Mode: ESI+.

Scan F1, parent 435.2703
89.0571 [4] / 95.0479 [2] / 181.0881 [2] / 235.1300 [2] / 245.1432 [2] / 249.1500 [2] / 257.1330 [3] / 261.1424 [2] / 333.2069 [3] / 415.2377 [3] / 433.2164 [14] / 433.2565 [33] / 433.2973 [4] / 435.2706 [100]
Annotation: Ion formula probably C23H40NaO6+. This scan alone may not settle the call. Retention 4.4 min.

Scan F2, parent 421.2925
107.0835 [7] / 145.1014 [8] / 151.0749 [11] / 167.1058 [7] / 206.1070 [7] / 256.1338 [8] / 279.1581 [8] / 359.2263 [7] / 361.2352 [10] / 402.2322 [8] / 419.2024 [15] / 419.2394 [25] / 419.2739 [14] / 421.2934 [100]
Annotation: Ion formula probably C25H41O5+. This scan alone may not settle the call. Retention 4.4 min.

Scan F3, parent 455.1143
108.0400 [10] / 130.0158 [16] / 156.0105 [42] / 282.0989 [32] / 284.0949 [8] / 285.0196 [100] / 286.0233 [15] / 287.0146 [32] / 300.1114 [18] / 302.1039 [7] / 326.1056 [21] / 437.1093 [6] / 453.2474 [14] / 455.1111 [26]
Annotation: Ion C19H24ClN4O5S+, likely [M+H]+ of C19H23ClN4O5S; structure open. (p = 0.79). Retention 4.4 min.
Ranked candidates for C19H23ClN4O5S [M+H]+: O=C(O)CCCCCCCC(=O)Nc1ccc(S(=O)(=O)Nc2ccc(Cl)nn2)cc1 (in silico): 0.18; none of these: 0.82
Peak formulas, by exact mass: 455.1111 C19H24ClN4O5S+ precursor; 326.1056 C15H21ClN3OS+; 287.0146 C15H10ClNOS+•; 285.0196 C10H10ClN4O2S+; 282.0989 C13H17ClN3O2+; 156.0105 C6H6NO2S+; 130.0158 C4H5ClN3+

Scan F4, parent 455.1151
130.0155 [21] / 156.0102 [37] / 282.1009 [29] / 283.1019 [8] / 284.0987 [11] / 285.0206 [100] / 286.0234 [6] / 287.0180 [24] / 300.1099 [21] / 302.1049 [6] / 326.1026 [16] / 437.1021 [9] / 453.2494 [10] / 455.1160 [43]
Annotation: Ion C19H24ClN4O5S+, likely [M+H]+ of C19H23ClN4O5S; structure open. (p = 0.79). Retention 4.4 min.
Ranked candidates for C19H23ClN4O5S [M+H]+: O=C(O)CCCCCCCC(=O)Nc1ccc(S(=O)(=O)Nc2ccc(Cl)nn2)cc1 (in silico): 0.18; none of these: 0.82
Peak formulas, by exact mass: 455.1160 C19H24ClN4O5S+ precursor; 437.1021 C19H22ClN4O4S+ loss of H2O; 300.1099 C13H19ClN3O3+; 285.0206 C12H12ClNO3S+•; 284.0987 C9H19ClN3O5+; 156.0102 C6H6NO2S+; 130.0155 C4H5ClN3+

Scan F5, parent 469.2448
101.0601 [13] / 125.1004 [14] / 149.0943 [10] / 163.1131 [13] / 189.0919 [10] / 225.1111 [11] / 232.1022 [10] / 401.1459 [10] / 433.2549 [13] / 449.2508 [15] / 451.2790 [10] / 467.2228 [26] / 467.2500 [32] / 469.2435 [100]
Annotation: No confident match or formula. Retention 4.4 min.

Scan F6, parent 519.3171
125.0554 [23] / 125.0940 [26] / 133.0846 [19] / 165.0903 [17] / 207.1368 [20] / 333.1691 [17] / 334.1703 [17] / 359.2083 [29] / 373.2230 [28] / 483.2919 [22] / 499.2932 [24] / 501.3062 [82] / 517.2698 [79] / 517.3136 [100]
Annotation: Precursor loses 2 H2O to 483.2919. Retention 4.5 min.

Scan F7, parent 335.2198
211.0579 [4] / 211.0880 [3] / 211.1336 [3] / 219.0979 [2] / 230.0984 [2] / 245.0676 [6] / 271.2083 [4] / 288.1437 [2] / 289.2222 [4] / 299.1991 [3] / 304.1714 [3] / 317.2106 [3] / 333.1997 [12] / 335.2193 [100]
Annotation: Ion formula probably C18H32NaO4+. This scan alone may not settle the call. Retention 4.5 min.

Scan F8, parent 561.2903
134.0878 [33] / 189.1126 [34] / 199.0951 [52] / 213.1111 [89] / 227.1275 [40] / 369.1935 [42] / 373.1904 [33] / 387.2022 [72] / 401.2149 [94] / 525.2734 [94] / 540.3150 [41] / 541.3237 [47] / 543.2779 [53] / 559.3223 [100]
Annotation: Ion formula probably C27H45O12+. Retention 4.5 min.
